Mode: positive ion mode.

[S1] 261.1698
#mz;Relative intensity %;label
81.0701;2;
89.0598;14;C4H9O2+
93.0699;3;
95.0492;3;
95.0856;3;
99.0441;100;C5H7O2+
105.0699;3;
107.0704;4;
107.0855;3;
109.0650;3;
119.0856;4;
121.0648;2;
121.1010;2;
123.0805;3;
131.0857;2;
133.1013;4;
135.0804;3;
143.0703;71;C7H11O3+
145.1013;4;
145.1222;3;
147.0805;3;
149.0598;5;
157.1013;2;
159.0806;2;
159.1168;3;
161.0961;2;
163.1328;4;C8H19O3+ loss of C5H6O2
165.0912;3;
173.0962;4;
187.1118;2;
201.0909;4;
201.1277;3;
215.1072;3;
215.1432;3;
243.1013;4;
243.1383;6;
Best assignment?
[M+H]+ of C13H24O5; a weak lead is 2-(2-butoxyethoxy)ethyl 4-oxopentanoate, CCCCOCCOCCOC(=O)CCC(C)=O or something close to it. Estimated probability 0.50. Observed at 7.7 min.
Candidates for C13H24O5 [M+H]+, with the chance of each: 29% 2-(2-butoxyethoxy)ethyl 4-oxopentanoate, CCCCOCCOCCOC(=O)CCC(C)=O; 71% not listed

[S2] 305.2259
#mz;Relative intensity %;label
81.0701;7;C6H9+
85.0650;6;C5H9O+
93.0699;9;C7H9+
95.0492;10;C6H7O+
95.0856;9;C7H11+
97.0648;7;C6H9O+
99.0441;16;C5H7O2+
100.0758;8;C5H10NO+
105.0700;8;C8H9+
107.0856;11;C8H11+
109.0648;13;C7H9O+
111.0805;7;C7H11O+
119.0856;8;C9H11+
121.0648;7;C8H9O+
121.1012;6;
123.0805;10;
125.0599;6;C7H9O2+
131.0856;6;C10H11+
133.1013;7;
135.0805;9;
145.1013;10;
147.0804;7;C10H11O+
149.0962;9;
156.1385;85;C9H18NO+
159.1169;8;C12H15+
161.0963;8;C11H13O+
165.0913;8;C10H13O2+
173.0964;7;
187.1119;6;
191.1067;6;
230.1575;100;C12H24NOS+ loss of C3H9NO
245.1178;6;
269.1537;8;
287.1277;10;
287.1644;13;
305.2255;56;C15H33N2O2S+ precursor
What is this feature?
Best ion formula, uncertain: C15H33N2O2S+. Estimated probability 0.75. Observed at 7.1 min.

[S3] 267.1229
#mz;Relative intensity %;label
93.0699;17;C7H9+
95.0492;27;C6H7O+
95.0856;13;C7H11+
97.0648;21;C6H9O+
99.0441;83;C5H7O2+
105.0699;17;C8H9+
107.0855;22;C8H11+
109.0649;41;C7H9O+
119.0856;17;C9H11+
121.0648;17;C8H9O+
123.0805;22;
125.0598;100;C7H9O2+
133.1012;14;
135.0805;16;
137.0598;18;C8H9O2+
139.0753;15;C8H11O2+
145.1012;19;
147.0805;13;C10H11O+
149.0962;26;
161.0962;25;C11H13O+
167.1068;16;C10H15O2+
171.1169;14;C13H15+ loss of CH4O5
173.0963;21;C12H13O+ loss of C2H6O4
175.1118;18;C12H15O+ loss of C2H4O4
189.0911;25;C12H13O2+ loss of C2H6O3
189.1274;31;C13H17O+ loss of CH2O4
191.1070;28;C12H15O2+ loss of C2H4O3
203.1067;32;C13H15O2+ loss of CH2O2 + H2O
207.1015;19;C12H15O3+ loss of C2H4O2
213.1273;16;
221.1173;26;C13H17O3+ loss of CH2O2
231.1018;23;C14H15O3+ loss of 2 H2O
231.1381;46;
249.1122;34;C14H17O4+ loss of H2O
249.1487;41;
267.1225;43;C14H19O5+ precursor
Annotation?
The ion is C14H19O5+. This scan alone may not settle the call. Estimated probability 0.97. Observed at 4.3 min.

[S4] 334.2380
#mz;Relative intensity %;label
95.0492;2;
99.0441;4;
126.1279;2;
128.1435;24;C8H18N+
207.1018;100;C12H15O3+
263.1280;3;
299.1047;3;
317.1128;2;
334.2387;17;C20H32NO3+ precursor
What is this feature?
Ion C20H32NO3+, likely [M+H]+ of C20H31NO3; structure open. Estimated probability 0.80. Observed at 7.4 min.

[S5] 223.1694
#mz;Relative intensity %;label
81.0701;15;C6H9+
93.0699;17;C7H9+
95.0492;22;C6H7O+
95.0856;14;C7H11+
97.0648;12;C6H9O+
99.0441;17;C5H7O2+
105.0700;30;C8H9+
107.0856;29;C8H11+
109.0649;18;C7H9O+
111.0805;56;C7H11O+
119.0856;37;C9H11+
121.1012;21;
123.0805;21;
125.0598;13;C7H9O2+ loss of C7H14
125.0961;15;C8H13O+ loss of C6H10O
131.0856;17;
135.0805;15;
145.1012;43;
147.0805;100;
147.1168;40;C11H15+ loss of C3H8O2
149.0962;12;
159.1169;23;C12H15+ loss of C2H8O2
161.1326;17;C12H17+ loss of C2H6O2
163.0755;20;
163.1118;57;C11H15O+ loss of C3H8O
165.0911;29;C10H13O2+ loss of C4H10
165.1275;14;C11H17O+ loss of C3H6O
177.0910;20;
177.1274;13;C12H17O+ loss of C2H6O
181.0860;13;
187.1118;22;
187.1480;14;C14H19+ loss of 2 H2O
205.0865;17;
205.1224;76;
205.1582;15;C14H21O+ loss of H2O
223.1674;21;C14H23O2+ precursor
Identity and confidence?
Ion C14H23O2+, likely [M+H]+ of C14H22O2; structure open. Estimated probability 0.94. Observed at 5.3 min.

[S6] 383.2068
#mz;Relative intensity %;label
81.0701;6;C6H9+
85.0649;5;C5H9O+
93.0700;11;C7H9+
95.0492;10;C6H7O+
95.0856;9;C7H11+
97.0649;5;C6H9O+
99.0441;18;C5H7O2+
105.0699;5;C8H9+
107.0856;9;C8H11+
109.0649;14;C7H9O+
111.0805;6;C7H11O+
119.0856;7;C9H11+
121.0648;5;C8H9O+
121.1013;6;
123.0805;13;
125.0598;16;C7H9O2+
127.0754;5;C7H11O2+
133.1012;7;
135.0805;7;
137.0962;11;C9H13O+
139.0753;6;C8H11O2+
145.1012;6;
147.0804;7;C10H11O+
149.0962;7;
151.0755;5;C9H11O2+
155.1066;5;C9H15O2+
159.1170;5;C12H15+
161.0962;5;C11H13O+
165.0911;39;C10H13O2+
183.1017;100;C10H15O3+
205.1221;5;C13H17O2+
329.1746;5;C20H25O4+ loss of 3 H2O
330.1785;5;
347.1873;9;
348.1892;5;
365.1838;7;
Identity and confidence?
Best ion formula, uncertain: C20H31O7+. Estimated probability 0.79. Observed at 6.3 min.

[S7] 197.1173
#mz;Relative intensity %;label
79.0545;9;C6H7+
81.0701;22;C6H9+
83.0493;10;C5H7O+
85.0285;19;C4H5O2+
85.0649;10;C5H9O+
91.0542;13;C7H7+
93.0699;32;C7H9+
95.0492;30;C6H7O+
95.0856;60;C7H11+
97.0285;17;C5H5O2+
97.0649;10;C6H9O+
99.0441;41;C5H7O2+ loss of C6H10O
105.0700;25;C8H9+ loss of C3H8O3
107.0856;15;C8H11+ loss of C3H6O3
109.0649;46;C7H9O+ loss of C4H8O2
109.1012;19;C8H13+ loss of C3H4O3
111.0805;30;C7H11O+ loss of C4H6O2
119.0856;89;C9H11+ loss of C2H6O3
121.0648;25;C8H9O+ loss of C3H8O2
123.0805;86;
127.0754;25;C7H11O2+ loss of C4H6O
133.0648;8;C9H9O+ loss of C2H8O2
133.1013;34;
137.0598;61;C8H9O2+ loss of C3H8O
137.0961;69;C9H13O+ loss of C2H4O2
139.0754;16;C8H11O2+ loss of C3H6O
147.0805;41;C10H11O+ loss of CH6O2
151.0755;81;C9H11O2+ loss of C2H6O
151.1118;39;C10H15O+ loss of CH2O2
153.0911;11;C9H13O2+ loss of C2H4O
155.0705;10;C8H11O3+ loss of C3H6
161.0962;83;C11H13O+ loss of 2 H2O
165.0911;60;C10H13O2+ loss of CH4O
179.0704;100;
179.1066;97;C11H15O2+ loss of H2O
197.1170;34;C11H17O3+ precursor
Which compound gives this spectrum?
The ion is C11H17O3+. Estimated probability 1.00. Observed at 3.9 min.

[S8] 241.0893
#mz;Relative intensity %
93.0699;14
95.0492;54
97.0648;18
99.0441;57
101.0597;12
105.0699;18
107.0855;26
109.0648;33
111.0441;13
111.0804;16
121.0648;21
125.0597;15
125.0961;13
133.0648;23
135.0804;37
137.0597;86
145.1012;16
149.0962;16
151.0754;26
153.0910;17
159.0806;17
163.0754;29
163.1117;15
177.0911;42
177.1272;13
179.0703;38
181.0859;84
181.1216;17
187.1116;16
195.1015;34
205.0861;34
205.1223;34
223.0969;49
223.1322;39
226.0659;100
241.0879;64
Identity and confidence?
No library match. Tentative formulas, best first: C12H17O3S+, score 0.60. Assuming C12H17O3S+: assigned ions: 205.0861 C12H13O3+, 195.1015 C11H15O3+, 181.1216 C11H17O2+, 181.0859 C10H13O3+, 179.0703 C10H11O3+, 177.1272 C12H17O+, 177.0911 C11H13O2+, 163.1117 C11H15O+, 163.0754 C10H11O2+, 159.0806 C11H11O+, 153.0910 C9H13O2+, 151.0754 C9H11O2+, 137.0597 C8H9O2+, 133.0648 C9H9O+, 125.0961 C8H13O+, 125.0597 C7H9O2+, 121.0648 C8H9O+, 111.0804 C7H11O+, 111.0441 C6H7O2+, 109.0648 C7H9O+, 107.0855 C8H11+, 105.0699 C8H9+, 101.0597 C5H9O2+, 99.0441 C5H7O2+, 97.0648 C6H9O+, 95.0492 C6H7O+, 93.0699 C7H9+. Observed at 3.4 min.

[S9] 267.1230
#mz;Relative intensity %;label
81.0700;6;C6H9+
93.0699;11;C7H9+
95.0491;10;C6H7O+
95.0856;7;C7H11+
97.0648;10;C6H9O+
99.0441;27;C5H7O2+
101.0597;11;C5H9O2+
105.0699;7;C8H9+
107.0855;13;C8H11+
109.0648;10;C7H9O+
111.0804;9;C7H11O+
119.0855;6;C9H11+
121.0648;7;C8H9O+
121.1012;13;
123.0804;15;
125.0597;16;C7H9O2+
131.0855;8;C10H11+
133.1012;6;
135.0804;17;
139.0753;11;C8H11O2+
145.1012;10;
149.0961;20;
153.0910;6;C9H13O2+
163.1118;8;C11H15O+
167.1067;17;C10H15O2+
171.1168;9;C13H15+ loss of CH4O5
173.0961;9;C12H13O+ loss of C2H6O4
185.1325;6;
189.1274;17;C13H17O+ loss of CH2O4
191.1066;24;C12H15O2+ loss of C2H4O3
203.1432;7;
207.1379;11;
209.1172;100;C12H17O3+ loss of C2H2O2
213.1273;10;
231.1380;28;
249.1486;44;
Annotation?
The ion is C14H19O5+. This scan alone may not settle the call. Estimated probability 0.97. Observed at 5.3 min.

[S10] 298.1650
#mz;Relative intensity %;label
93.0700;13;C7H9+
95.0492;13;C6H7O+
97.0649;16;C6H9O+
99.0441;50;C5H7O2+
107.0856;9;C8H11+
109.0650;15;C7H9O+
121.0648;13;C8H9O+
123.0805;11;
125.0598;57;C7H9O2+
135.0805;22;
139.0754;8;C8H11O2+
147.0804;8;C10H11O+
153.0911;25;C9H13O2+
157.1012;8;C12H13+
161.0962;9;C11H13O+
163.0755;26;C10H11O2+
165.0911;21;C10H13O2+
175.1118;16;C12H15O+
181.0860;69;C10H13O3+
183.1021;9;C10H15O3+
199.1120;11;C14H15O+ loss of CH9NO4
203.1068;26;C13H15O2+ loss of C2H9NO3
205.0861;14;C12H13O3+ loss of C3H11NO2
217.1225;21;C14H17O2+ loss of CH7NO3
221.1173;17;C13H17O3+ loss of C2H7NO2
223.0967;18;C12H15O4+ loss of C3H9NO
227.1068;10;C15H15O2+ loss of H9NO3
235.1331;14;C14H19O3+ loss of CH5NO2
244.9998;9;
245.1174;50;C15H17O3+ loss of 2 H2O + NH3
263.0103;100;
263.0913;17;
263.1277;89;C15H19O4+ loss of H2O + NH3
281.1023;9;
281.1382;45;C15H21O5+ loss of NH3
298.1645;23;C15H24NO5+ precursor
Annotation?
Ion C15H24NO5+, likely [M+NH4]+ of C15H20O5; structure open. Estimated probability 1.00. Observed at 5.1 min.

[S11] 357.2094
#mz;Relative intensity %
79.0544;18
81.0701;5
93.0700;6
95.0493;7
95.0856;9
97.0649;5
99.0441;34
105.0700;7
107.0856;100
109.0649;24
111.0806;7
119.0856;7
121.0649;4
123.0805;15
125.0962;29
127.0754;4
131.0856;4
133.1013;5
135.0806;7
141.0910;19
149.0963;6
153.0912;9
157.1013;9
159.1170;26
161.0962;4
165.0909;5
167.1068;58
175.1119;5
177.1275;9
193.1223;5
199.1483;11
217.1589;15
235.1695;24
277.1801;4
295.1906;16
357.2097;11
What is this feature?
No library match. Tentative formulas, best first: C19H33O4S+, score 0.85. Assuming C19H33O4S+: fragments: 295.1906 C17H27O4+, 277.1801 C17H25O3+, 235.1695 C15H23O2+, 217.1589 C15H21O+, 193.1223 C12H17O2+, 177.1275 C12H17O+, 175.1119 C12H15O+, 167.1068 C10H15O2+, 165.0909 C10H13O2+, 161.0962 C11H13O+, 159.1170 C12H15+, 157.1013 C12H13+, 153.0912 C9H13O2+, 141.0910 C8H13O2+, 131.0856 C10H11+, 127.0754 C7H11O2+, 125.0962 C8H13O+, 121.0649 C8H9O+, 119.0856 C9H11+, 111.0806 C7H11O+, 109.0649 C7H9O+, 107.0856 C8H11+, 105.0700 C8H9+, 99.0441 C5H7O2+, 97.0649 C6H9O+, 95.0856 C7H11+, 95.0493 C6H7O+, 93.0700 C7H9+, 81.0701 C6H9+, 79.0544 C6H7+. Observed at 4.5 min.

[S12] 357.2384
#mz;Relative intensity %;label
79.0544;3;
81.0701;3;
83.0857;2;
85.0650;3;
93.0699;5;C7H9+
95.0492;4;
95.0856;3;
97.1013;6;C7H13+
99.0441;6;C5H7O2+
107.0856;14;C8H11+
109.0649;4;C7H9O+
111.0805;4;C7H11O+
119.0856;3;
121.1012;3;
123.0806;3;
124.1122;5;C8H14N+
125.0961;11;C8H13O+
133.1012;2;
135.0805;12;
142.1228;7;C8H16NO+
145.1012;2;
149.0963;3;
152.1070;9;C9H14NO+
153.0911;12;C9H13O2+
159.1169;3;
161.0962;2;
165.0912;3;
169.1337;12;C9H17N2O+
170.1177;100;C9H16NO2+
183.1017;2;
187.1442;19;C9H19N2O2+
188.1287;4;
286.1523;5;
304.1627;9;
322.1733;12;
340.1837;5;
Annotation?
Ion C18H33N2O5+, likely [M+H]+ of C18H32N2O5; structure open. Estimated probability 0.90. Observed at 6.5 min.
Candidates for C18H32N2O5 [M+H]+, with the chance of each: 19% NC(=O)CCCCCCCC(=O)NC(=O)CCCCCCCC(=O)O (in silico); 81% not listed

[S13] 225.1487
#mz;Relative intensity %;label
81.0701;10;C6H9+
85.0649;12;C5H9O+
93.0700;15;C7H9+
95.0492;10;C6H7O+
95.0856;13;C7H11+
97.0649;48;C6H9O+
99.0441;33;C5H7O2+
105.0700;12;C8H9+
107.0856;15;C8H11+
109.0649;17;C7H9O+
111.0805;27;C7H11O+
119.0856;18;C9H11+
121.0649;11;C8H9O+
121.1012;10;
123.0805;16;
125.0598;9;C7H9O2+
125.0962;9;C8H13O+
127.0754;9;C7H11O2+ loss of C6H10O
133.1012;10;
137.0962;26;C9H13O+ loss of C4H8O2
143.1069;7;C8H15O2+ loss of C5H6O
147.0805;15;C10H11O+ loss of C3H10O2
147.1170;14;C11H15+ loss of C2H6O3
149.0962;23;
151.1118;7;C10H15O+ loss of C3H6O2
161.0963;12;C11H13O+ loss of C2H8O2
161.1326;8;C12H17+ loss of CH2O2 + H2O
165.0911;23;C10H13O2+ loss of C3H8O
165.1277;10;C11H17O+ loss of C2H4O2
167.1068;17;C10H15O2+ loss of C3H6O
179.1068;34;C11H15O2+ loss of C2H6O
189.0912;9;
189.1275;21;C13H17O+ loss of 2 H2O
207.1023;36;
207.1380;100;C13H19O2+ loss of H2O
225.1484;22;C13H21O3+ precursor
Annotation?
Ion C13H21O3+, likely [M+H]+ of C13H20O3; structure open. Estimated probability 0.88. Observed at 5.2 min.

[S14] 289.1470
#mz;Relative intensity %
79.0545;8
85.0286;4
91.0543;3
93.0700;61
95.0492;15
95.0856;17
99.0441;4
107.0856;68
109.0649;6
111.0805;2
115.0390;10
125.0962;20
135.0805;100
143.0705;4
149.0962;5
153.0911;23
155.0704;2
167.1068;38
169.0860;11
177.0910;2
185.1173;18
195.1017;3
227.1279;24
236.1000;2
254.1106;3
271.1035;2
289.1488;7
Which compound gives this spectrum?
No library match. Tentative formulas, best first: C14H25O4S+, score 0.90. Assuming C14H25O4S+: fragments: 227.1279 C12H19O4+, 185.1173 C10H17O3+, 169.0860 C9H13O3+, 167.1068 C10H15O2+, 153.0911 C9H13O2+, 143.0705 C7H11O3+, 125.0962 C8H13O+, 115.0390 C5H7O3+, 109.0649 C7H9O+, 107.0856 C8H11+, 95.0856 C7H11+, 95.0492 C6H7O+, 93.0700 C7H9+, 79.0545 C6H7+. Observed at 3.4 min.

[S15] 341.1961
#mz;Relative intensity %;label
81.0701;34;C6H9+
85.0650;35;C5H9O+
93.0700;45;C7H9+
95.0492;32;C6H7O+
95.0856;40;C7H11+
97.0649;39;C6H9O+
99.0441;60;C5H7O2+
101.0598;57;C5H9O2+
105.0700;33;C8H9+
107.0856;45;C8H11+
109.0649;41;C7H9O+
111.0805;62;C7H11O+
119.0857;45;C9H11+
121.1013;33;
123.0805;38;
125.0598;28;C7H9O2+
133.1013;63;
135.0806;29;
139.0754;35;C8H11O2+
145.1013;34;
147.1170;30;C11H15+
149.0963;33;
159.1170;36;C12H15+
161.0963;42;C11H13O+
165.0912;37;C10H13O2+
167.1068;28;C10H15O2+
177.1275;37;C12H17O+
179.1068;36;C11H15O2+
183.1017;36;C10H15O3+
245.1541;30;C16H21O2+ loss of C2H8O4
259.1701;29;C17H23O2+ loss of CH6O4
263.1647;30;C16H23O3+ loss of C2H6O3
269.1540;48;C18H21O2+ loss of H8O4
287.1648;98;C18H23O3+ loss of 3 H2O
305.1762;100;
323.1836;51;
Best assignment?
The ion is C18H29O6+. This ion alone may not settle the call. Estimated probability 0.96. Observed at 6.7 min.

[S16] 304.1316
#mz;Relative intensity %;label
81.0700;7;C6H9+
93.0700;8;C7H9+
95.0493;7;C6H7O+
95.0856;9;C7H11+
99.0441;23;C5H7O2+
101.0598;18;C5H9O2+
105.0700;10;C8H9+
107.0857;7;C8H11+
109.0649;56;C7H9O+
111.0805;7;C7H11O+
123.0441;30;C7H7O2+
123.0805;13;
129.0548;9;C6H9O3+
135.0806;10;
141.0464;20;C8H10Cl+
141.0912;12;C8H13O2+
143.0260;9;C7H8ClO+
145.1014;21;
153.0552;8;C8H9O3+
159.0573;10;C8H12ClO+
159.1172;7;C12H15+
171.1171;11;C13H15+
173.0963;31;C12H13O+
175.0756;72;C11H11O2+
187.1119;26;C13H15O+
190.1312;6;
191.1068;32;C12H15O2+
197.0965;7;
215.1071;35;
227.1645;13;C13H23O3+ loss of CClNO
232.1418;7;
233.1175;94;
250.1520;16;
251.1261;7;
269.0943;100;C14H18ClO3+ loss of H2O + NH3
287.1048;42;C14H20ClO4+ loss of NH3
Best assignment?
Best ion formula, uncertain: C14H23ClNO4+. Estimated probability 0.54. Observed at 7.7 min.

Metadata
Source given for the study: environmental samples
Mass spectrometer: Q Exactive
Preparation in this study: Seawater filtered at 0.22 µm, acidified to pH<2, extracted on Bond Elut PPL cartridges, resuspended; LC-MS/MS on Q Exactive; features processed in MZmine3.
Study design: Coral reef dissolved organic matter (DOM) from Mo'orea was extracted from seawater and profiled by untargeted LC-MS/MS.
Method: Q Exactive LC-MS/MS, PPL extract
Material: seawater DOM (PPL extract)
Setting: coral reef, Mo'orea
Dataset: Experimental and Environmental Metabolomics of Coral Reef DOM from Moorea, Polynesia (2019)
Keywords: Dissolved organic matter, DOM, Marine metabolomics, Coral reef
